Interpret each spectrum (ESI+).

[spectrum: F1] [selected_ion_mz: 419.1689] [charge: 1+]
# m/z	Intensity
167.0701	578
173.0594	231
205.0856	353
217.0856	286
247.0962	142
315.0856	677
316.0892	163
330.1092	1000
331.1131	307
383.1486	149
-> [M+H]+ of C22H26O8; probably syringaresinol, COc1cc(C2OCC3C(c4cc(OC)c(O)c(OC)c4)OCC23)cc(OC)c1O or a near isomer. Estimated probability 0.79. Observed at 198 s.
Peaks: m/z 383.1486 C22H23O6+; m/z 330.1092 C18H18O6+•; m/z 315.0856 C17H15O6+; m/z 247.0962 C14H15O4+; m/z 217.0856 C13H13O3+; m/z 205.0856 C12H13O3+; m/z 173.0594 C11H9O2+; m/z 167.0701 C9H11O3+
Ranked candidates for C22H26O8 [M+H]+: syringaresinol, COc1cc(C2OCC3C(c4cc(OC)c(O)c(OC)c4)OCC23)cc(OC)c1O: 33%; not listed: 67%

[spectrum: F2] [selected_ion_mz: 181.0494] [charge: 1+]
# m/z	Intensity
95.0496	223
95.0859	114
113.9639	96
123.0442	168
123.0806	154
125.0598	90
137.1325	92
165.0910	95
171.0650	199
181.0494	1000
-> [M+H-H2O]+ of C9H10O5; probably Syringic acid, COc1cc(C(=O)O)cc(OC)c1O or a near isomer. Observed at 193 s.

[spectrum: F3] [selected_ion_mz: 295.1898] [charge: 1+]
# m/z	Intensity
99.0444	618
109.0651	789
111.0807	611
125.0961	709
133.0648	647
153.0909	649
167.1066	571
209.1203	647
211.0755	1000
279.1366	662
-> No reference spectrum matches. No formula scored well. Small ions: 111.0807 C7H11O+, 109.0651 C7H9O+, 99.0444 C5H7O2+. Observed at 191 s.

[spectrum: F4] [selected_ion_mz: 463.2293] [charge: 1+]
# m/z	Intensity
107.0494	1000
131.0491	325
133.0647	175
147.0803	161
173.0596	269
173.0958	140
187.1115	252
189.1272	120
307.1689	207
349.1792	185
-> Tentatively OCC1OC(OC(CCCCc2ccc(O)cc2)CCc2ccc(O)cc2)C(O)C(O)C1O or a related isomer (C25H34O8, [M+H]+). Estimated probability 0.69. Observed at 196 s.
Peaks: m/z 349.1792 C23H25O3+; m/z 189.1272 C13H17O+; m/z 187.1115 C13H15O+; m/z 173.0958 C12H13O+; m/z 173.0596 C11H9O2+; m/z 147.0803 C10H11O+; m/z 133.0647 C9H9O+; m/z 131.0491 C9H7O+; m/z 107.0494 C7H7O+

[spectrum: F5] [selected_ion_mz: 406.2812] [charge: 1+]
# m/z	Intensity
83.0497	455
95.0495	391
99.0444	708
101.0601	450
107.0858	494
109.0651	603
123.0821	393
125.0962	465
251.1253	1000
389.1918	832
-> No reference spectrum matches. No formula scored well. Small ions: 109.0651 C7H9O+, 107.0858 C8H11+, 101.0601 C5H9O2+, 99.0444 C5H7O2+, 95.0495 C6H7O+, 83.0497 C5H7O+. Observed at 195 s.

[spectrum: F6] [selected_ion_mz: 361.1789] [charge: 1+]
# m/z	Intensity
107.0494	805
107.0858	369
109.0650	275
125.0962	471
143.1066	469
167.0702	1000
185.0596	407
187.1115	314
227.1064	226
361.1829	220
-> Best ion formula, uncertain: C24H25O3+. This ion alone may not settle the call. Estimated probability 0.61. Observed at 198 s.
Peaks: m/z 361.1829 C24H25O3+ precursor; m/z 227.1064 C15H15O2+; m/z 187.1115 C13H15O+; m/z 185.0596 C12H9O2+; m/z 167.0702 C9H11O3+; m/z 143.1066 C8H15O2+; m/z 109.0650 C7H9O+; m/z 107.0858 C8H11+; m/z 107.0494 C7H7O+

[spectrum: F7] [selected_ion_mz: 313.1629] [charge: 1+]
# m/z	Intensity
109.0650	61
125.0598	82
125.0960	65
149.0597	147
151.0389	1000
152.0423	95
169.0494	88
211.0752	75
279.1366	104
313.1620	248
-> Best ion formula, uncertain: C16H25O6+. This scan alone may not settle the call. Estimated probability 0.60. Observed at 190 s.
Peaks: m/z 313.1620 C16H25O6+ precursor; m/z 211.0752 C14H11O2+; m/z 169.0494 C8H9O4+; m/z 151.0389 C8H7O3+; m/z 149.0597 C9H9O2+; m/z 125.0598 C7H9O2+; m/z 109.0650 C7H9O+

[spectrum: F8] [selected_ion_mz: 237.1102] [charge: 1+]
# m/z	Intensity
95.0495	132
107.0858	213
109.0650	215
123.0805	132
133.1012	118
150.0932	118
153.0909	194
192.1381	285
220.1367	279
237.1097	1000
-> Likely formula C11H18O4 ([M+Na]+, ion C11H18NaO4+). This ion alone may not settle the call. Estimated probability 0.85. Observed at 194 s.
Peaks: m/z 237.1097 C11H18NaO4+ precursor; m/z 109.0650 C7H9O+; m/z 107.0858 C8H11+; m/z 95.0495 C6H7O+

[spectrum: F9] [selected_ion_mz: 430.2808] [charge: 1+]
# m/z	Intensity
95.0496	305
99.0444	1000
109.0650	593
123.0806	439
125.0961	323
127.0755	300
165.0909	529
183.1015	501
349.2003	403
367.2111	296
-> Best ion formula, uncertain: C22H40NO7+. This scan alone may not settle the call. Estimated probability 0.77. Observed at 200 s.
Peaks: m/z 367.2111 C20H31O6+; m/z 349.2003 C20H29O5+; m/z 183.1015 C10H15O3+; m/z 165.0909 C10H13O2+; m/z 127.0755 C7H11O2+; m/z 109.0650 C7H9O+; m/z 99.0444 C5H7O2+; m/z 95.0496 C6H7O+

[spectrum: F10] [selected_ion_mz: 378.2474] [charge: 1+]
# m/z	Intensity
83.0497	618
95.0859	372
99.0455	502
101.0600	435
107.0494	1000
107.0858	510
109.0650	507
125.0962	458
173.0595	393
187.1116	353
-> Best ion formula, uncertain: C18H36NO7+. This ion alone may not settle the call. Estimated probability 0.87. Observed at 195 s.
Peaks: m/z 187.1116 C13H15O+; m/z 173.0595 C11H9O2+; m/z 109.0650 C7H9O+; m/z 107.0858 C8H11+; m/z 107.0494 C7H7O+; m/z 101.0600 C5H9O2+; m/z 95.0859 C7H11+; m/z 83.0497 C5H7O+

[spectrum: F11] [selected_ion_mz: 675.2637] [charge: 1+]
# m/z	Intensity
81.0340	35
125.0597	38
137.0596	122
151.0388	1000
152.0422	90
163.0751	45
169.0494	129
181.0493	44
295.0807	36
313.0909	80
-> Tentatively COc1cc(CC(CO)C(CO)Cc2ccc(OC3OC(COC(=O)c4ccc(O)c(OC)c4)C(O)C(O)C3O)c(OC)c2)ccc1O or a related isomer (C34H42O14, [M+H]+). Estimated probability 0.52. Observed at 195 s.
Peaks: m/z 313.0909 C14H17O8+; m/z 181.0493 C9H9O4+; m/z 169.0494 C8H9O4+; m/z 163.0751 C10H11O2+; m/z 151.0388 C8H7O3+; m/z 137.0596 C8H9O2+
Ranked candidates for C34H42O14 [M+H]+: COc1cc(CC(CO)C(CO)Cc2ccc(OC3OC(COC(=O)c4ccc(O)c(OC)c4)C(O)C(O)C3O)c(OC)c2)ccc1O: 41%; not listed: 59%

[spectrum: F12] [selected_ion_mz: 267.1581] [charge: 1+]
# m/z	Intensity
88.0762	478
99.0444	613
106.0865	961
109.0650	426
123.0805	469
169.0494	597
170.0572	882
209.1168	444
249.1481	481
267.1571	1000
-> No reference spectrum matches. No formula scored well. Neutral losses: H2O to 249.1481. Small ions: 109.0650 C7H9O+, 106.0865 C4H12NO2+, 99.0444 C5H7O2+, 88.0762 C4H10NO+. Observed at 196 s.

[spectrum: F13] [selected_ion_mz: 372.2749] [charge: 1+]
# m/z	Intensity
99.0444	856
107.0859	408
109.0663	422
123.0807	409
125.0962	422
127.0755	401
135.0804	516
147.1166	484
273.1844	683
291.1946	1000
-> Best ion formula, uncertain: C20H38NO5+. This scan alone may not settle the call. Estimated probability 0.78. Observed at 195 s.
Peaks: m/z 291.1946 C18H27O3+; m/z 273.1844 C18H25O2+; m/z 147.1166 C11H15+; m/z 127.0755 C7H11O2+; m/z 107.0859 C8H11+; m/z 99.0444 C5H7O2+

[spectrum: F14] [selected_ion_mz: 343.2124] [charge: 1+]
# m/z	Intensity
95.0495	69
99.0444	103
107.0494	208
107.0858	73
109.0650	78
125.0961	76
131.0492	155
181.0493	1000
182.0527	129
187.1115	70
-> Best ion formula, uncertain: C18H31O6+. This scan alone may not settle the call. Estimated probability 0.78. Observed at 196 s.
Peaks: m/z 187.1115 C13H15O+; m/z 181.0493 C9H9O4+; m/z 131.0492 C9H7O+; m/z 109.0650 C7H9O+; m/z 107.0858 C8H11+; m/z 107.0494 C7H7O+; m/z 99.0444 C5H7O2+; m/z 95.0495 C6H7O+

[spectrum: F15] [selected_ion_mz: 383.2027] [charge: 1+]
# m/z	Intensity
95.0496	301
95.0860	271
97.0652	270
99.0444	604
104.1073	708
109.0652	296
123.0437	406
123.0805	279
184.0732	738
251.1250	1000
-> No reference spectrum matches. No formula scored well. Small ions: 109.0652 C7H9O+, 104.1073 C5H14NO+, 99.0444 C5H7O2+, 97.0652 C6H9O+, 95.0860 C7H11+, 95.0496 C6H7O+. Possible markers: 104.1073 (choline). Observed at 192 s.

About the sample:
Listed for the study as a whole: Homo sapiens, environmental samples
Instrument: Orbitrap (Q-Exactive)
Preparation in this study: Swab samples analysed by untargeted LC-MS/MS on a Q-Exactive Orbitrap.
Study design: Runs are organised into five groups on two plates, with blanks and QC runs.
Run details: material: swab
MassIVE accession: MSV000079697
